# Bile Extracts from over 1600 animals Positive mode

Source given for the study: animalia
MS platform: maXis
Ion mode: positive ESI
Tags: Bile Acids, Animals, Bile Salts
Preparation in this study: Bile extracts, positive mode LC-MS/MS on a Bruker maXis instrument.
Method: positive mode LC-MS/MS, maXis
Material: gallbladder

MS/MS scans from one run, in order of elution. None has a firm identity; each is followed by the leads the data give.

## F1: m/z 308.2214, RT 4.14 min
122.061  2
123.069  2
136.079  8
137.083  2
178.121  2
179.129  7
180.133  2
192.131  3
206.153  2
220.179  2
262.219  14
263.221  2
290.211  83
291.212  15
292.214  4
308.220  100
C18H30NO3+; most likely C18H29NO3 as [M+H]+. No structure assigned. A better scan would help confirm this. Confidence 0.93.
Fragment ions: 290.211 C18H28NO2+ | 308.220 C18H30NO3+ precursor

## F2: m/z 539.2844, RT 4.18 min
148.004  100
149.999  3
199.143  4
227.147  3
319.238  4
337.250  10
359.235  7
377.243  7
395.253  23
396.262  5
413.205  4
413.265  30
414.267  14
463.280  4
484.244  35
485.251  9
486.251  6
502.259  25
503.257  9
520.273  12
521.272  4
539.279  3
Likely Taurocholic acid, CC(CCC(=O)NCCS(=O)(=O)O)C1CCC2C3C(O)CC4CC(O)CCC4(C)C3CC(O)C12C or a close isomer (C26H45NO7S, [M+Na]+). Likely class: Steroids and steroid derivatives. The selected precursor is its M+1 isotope peak. Confidence 0.84.

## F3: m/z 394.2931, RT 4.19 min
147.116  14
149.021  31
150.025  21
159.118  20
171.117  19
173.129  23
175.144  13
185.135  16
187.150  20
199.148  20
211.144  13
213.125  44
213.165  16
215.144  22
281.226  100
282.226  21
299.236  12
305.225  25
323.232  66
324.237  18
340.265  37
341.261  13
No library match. Formula: undetermined. Small ions: 171.117 C13H15+.

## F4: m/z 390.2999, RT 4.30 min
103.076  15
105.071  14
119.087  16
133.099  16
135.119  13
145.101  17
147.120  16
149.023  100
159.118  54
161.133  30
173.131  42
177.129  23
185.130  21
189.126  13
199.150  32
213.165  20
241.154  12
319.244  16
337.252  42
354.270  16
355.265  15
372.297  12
Ion formula probably C24H40NO3+. Likely class: Steroids and steroid derivatives. Confidence 0.87.
Fragment ions: 103.076 C5H11O2+ | 105.071 C8H9+ | 119.087 C9H11+ | 145.101 C11H13+ | 149.023 C8H5O3+ | 159.118 C12H15+ | 161.133 C12H17+ | 173.131 C13H17+ | 337.252 C24H33O+ | 355.265 C24H35O2+

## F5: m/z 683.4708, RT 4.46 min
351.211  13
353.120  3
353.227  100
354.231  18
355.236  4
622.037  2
Ion formula probably C36H68NaO10+. Confidence 0.52.

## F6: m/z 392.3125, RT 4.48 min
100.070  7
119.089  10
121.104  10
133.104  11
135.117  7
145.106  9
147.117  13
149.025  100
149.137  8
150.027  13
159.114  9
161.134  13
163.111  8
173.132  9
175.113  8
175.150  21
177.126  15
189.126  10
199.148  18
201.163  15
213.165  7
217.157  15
Ion formula probably C24H42NO3+.

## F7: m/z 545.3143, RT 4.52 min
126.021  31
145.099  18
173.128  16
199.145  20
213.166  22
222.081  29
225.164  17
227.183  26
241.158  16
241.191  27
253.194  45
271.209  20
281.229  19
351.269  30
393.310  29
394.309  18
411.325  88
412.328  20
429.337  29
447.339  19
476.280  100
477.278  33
Ion formula probably C28H49O8S+. A better scan would help confirm this. Confidence 0.78.
Fragment ions: 213.166 C13H25S+ | 225.164 C17H21+ | 227.183 C14H27S+ | 241.158 C17H21O+ | 253.194 C19H25+ | 271.209 C16H31OS+ | 281.229 C18H33S+ | 394.309 C24H42O4+• | 429.337 C25H49O3S+

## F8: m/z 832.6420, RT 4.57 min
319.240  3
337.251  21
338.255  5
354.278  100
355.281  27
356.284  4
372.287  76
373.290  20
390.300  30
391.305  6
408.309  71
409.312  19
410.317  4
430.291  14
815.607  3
Ion formula probably C48H86N3O8+. This ion alone may not settle the call. Confidence 0.67.
Fragment ions: 354.278 C24H36NO+ | 390.300 C24H40NO3+ | 430.291 C21H40N3O6+

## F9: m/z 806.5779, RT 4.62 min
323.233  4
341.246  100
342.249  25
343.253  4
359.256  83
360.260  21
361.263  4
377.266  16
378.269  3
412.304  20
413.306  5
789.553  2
[2M+NH4]+ of C23H38O5; a weak lead is Norcholic acid, CC(CC(=O)O)C1CCC2C3C(O)CC4CC(O)CCC4(C)C3CC(O)C12C or something close to it. This ion alone may not settle the call. Confidence 0.69.
Fragment ions: 341.246 C23H33O2+ | 359.256 C23H35O3+ | 377.266 C23H37O4+ | 412.304 C23H42NO5+

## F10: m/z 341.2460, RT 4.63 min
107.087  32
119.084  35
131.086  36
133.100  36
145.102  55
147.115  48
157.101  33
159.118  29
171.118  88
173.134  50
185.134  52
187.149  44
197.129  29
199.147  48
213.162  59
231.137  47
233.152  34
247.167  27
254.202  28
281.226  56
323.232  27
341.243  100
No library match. Formula: undetermined. Losses from the precursor: C2H4O2 to 281.226. Small ions: 173.134 C13H17+, 157.101 C12H13+, 145.102 C11H13+, 131.086 C10H11+.

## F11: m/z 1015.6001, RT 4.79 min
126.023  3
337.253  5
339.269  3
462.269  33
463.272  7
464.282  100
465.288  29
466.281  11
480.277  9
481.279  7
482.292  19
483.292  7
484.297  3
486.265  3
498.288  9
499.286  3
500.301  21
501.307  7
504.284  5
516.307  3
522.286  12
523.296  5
Ion formula probably C54H88NaO16+. This ion alone may not settle the call. Much of the strong signal is not assigned to this ion.

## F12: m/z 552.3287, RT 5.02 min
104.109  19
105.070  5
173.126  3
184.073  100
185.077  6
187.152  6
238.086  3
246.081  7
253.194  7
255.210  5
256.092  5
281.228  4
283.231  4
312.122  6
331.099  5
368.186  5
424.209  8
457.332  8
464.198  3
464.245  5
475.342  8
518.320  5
Ion formula probably C26H51NO9P+. Confidence 0.53.
Fragment ions: 105.070 C8H9+ | 184.073 C5H15NO4P+ | 255.210 C19H27+ | 256.092 C8H19NO6P+ | 281.228 C21H29+ | 312.122 C11H23NO7P+ | 424.209 C18H35NO8P+

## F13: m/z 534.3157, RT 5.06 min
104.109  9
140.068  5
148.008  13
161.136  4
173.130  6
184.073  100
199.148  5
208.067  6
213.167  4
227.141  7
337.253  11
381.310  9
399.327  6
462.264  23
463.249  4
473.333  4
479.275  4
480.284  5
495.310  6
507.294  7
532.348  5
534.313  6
Tentatively the lipid PC 18:2 (C26H48NO8P, [M+H]+). Confidence 0.56.
Fragment ions: 184.073 C5H15NO4P+ | 199.148 C15H19+ | 337.253 C24H33O+ | 381.310 C20H46O4P+ | 462.264 C22H41NO7P+ | 479.275 C23H44O8P+ | 495.310 C24H48O8P+ | 534.313 C26H49NO8P+ precursor

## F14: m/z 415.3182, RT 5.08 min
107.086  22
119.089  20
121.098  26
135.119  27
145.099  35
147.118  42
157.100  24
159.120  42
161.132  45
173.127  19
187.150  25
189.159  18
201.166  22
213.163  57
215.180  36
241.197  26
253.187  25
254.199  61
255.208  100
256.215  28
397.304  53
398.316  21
Composition C27H43O3+; not identified further. A better scan would help confirm this.

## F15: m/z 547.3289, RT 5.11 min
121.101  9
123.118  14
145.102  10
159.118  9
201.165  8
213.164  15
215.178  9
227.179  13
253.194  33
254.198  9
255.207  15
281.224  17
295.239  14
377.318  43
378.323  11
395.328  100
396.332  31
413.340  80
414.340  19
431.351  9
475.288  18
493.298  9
C28H51O8S+; most likely C28H50O8S as [M+H]+. No structure assigned. Much of the strong signal is not assigned to this ion.

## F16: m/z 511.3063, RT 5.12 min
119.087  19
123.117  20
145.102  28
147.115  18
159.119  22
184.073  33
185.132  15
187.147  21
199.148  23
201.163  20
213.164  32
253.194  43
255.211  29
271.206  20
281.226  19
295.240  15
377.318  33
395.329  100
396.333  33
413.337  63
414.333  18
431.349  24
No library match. Formula: undetermined. Losses from the precursor: SO3 to 431.349. Small ions: 123.117 C9H15+.

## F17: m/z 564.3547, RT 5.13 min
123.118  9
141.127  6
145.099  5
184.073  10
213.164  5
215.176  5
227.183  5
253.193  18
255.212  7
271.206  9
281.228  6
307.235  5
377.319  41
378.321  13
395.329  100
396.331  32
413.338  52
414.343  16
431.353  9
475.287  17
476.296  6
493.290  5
C28H54NO8S+; most likely C28H50O8S as [M+NH4]+. No structure assigned.

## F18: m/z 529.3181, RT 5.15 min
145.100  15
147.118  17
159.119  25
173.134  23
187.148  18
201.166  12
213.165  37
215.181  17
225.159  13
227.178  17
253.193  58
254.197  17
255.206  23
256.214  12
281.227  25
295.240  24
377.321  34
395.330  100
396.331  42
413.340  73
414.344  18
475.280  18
Ion formula probably C28H49O7S+. A better scan would help confirm this.

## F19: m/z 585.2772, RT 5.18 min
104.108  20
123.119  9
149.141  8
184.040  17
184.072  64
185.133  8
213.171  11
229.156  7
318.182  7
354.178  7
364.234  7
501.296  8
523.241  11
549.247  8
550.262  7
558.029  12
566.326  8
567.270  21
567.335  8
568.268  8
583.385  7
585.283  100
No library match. Formula candidates: C29H42N2NaO9+ (score 0.19, explains 69%). Losses from the precursor: H2O to 567.270. Small ions: 104.108 C5H14NO+. Commonly read as 104.108 (choline), though other structures fit.

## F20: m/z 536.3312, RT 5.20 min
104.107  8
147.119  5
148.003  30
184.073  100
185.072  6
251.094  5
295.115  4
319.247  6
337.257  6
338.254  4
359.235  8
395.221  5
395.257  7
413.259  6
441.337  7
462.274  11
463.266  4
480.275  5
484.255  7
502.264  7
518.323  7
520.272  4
Tentatively the lipid PC 18:1 (C26H50NO8P, [M+H]+). Confidence 0.60.
Fragment ions: 104.107 C5H14NO+ | 184.073 C5H15NO4P+ | 319.247 C17H35O5+ | 359.235 C19H36O4P+ | 395.221 C18H36O7P+ | 395.257 C19H40O6P+ | 480.275 C22H43NO8P+ | 518.323 C26H49NO7P+

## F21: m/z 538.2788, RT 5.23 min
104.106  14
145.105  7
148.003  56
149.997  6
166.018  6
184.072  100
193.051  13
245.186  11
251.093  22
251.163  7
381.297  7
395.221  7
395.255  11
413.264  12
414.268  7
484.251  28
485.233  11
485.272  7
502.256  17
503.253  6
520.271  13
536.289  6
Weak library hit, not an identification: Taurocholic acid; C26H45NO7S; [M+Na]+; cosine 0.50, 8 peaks. Formula: undetermined. Losses from the precursor: H2O to 520.271, 3 H2O to 484.251.

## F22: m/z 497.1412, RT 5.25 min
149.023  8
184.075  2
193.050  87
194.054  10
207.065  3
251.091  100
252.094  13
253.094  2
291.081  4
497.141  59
Ion formula probably C24H26NaO10+. Confidence 0.53.
Fragment ions: 149.023 C8H5O3+ | 193.050 C10H9O4+ | 497.141 C24H26NaO10+ precursor
Candidates for C24H26O10 [M+Na]+, with the chance of each: CC(O)COC(=O)c1ccc(C(=O)OCCOC(=O)c2ccc(C(=O)OCC(C)O)cc2)cc1 (10%) | O=C(OCCCO)c1ccc(C(=O)OCCOC(=O)c2ccc(C(=O)OCCCO)cc2)cc1 (in silico) (4%) | O=C(OCCCO)c1ccccc1C(=O)OCCOC(=O)c1ccccc1C(=O)OCCCO (in silico) (3%) | other (83%)
